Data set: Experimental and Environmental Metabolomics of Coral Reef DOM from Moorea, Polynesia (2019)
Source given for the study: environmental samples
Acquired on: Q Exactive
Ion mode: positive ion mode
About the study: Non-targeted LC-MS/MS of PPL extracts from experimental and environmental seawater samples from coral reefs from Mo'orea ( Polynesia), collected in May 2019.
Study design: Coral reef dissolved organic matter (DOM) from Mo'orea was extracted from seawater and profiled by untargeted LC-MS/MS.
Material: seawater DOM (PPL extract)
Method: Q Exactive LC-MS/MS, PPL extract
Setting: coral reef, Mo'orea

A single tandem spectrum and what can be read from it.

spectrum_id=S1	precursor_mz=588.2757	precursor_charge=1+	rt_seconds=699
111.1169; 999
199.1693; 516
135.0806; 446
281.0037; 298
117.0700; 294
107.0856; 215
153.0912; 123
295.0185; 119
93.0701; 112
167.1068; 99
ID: Small ions: 167.1068 C10H15O2+, 153.0912 C9H13O2+, 135.0806 C9H11O+, 117.0700 C9H9+, 111.1169 C8H15+, 107.0856 C8H11+, 93.0701 C7H9+.
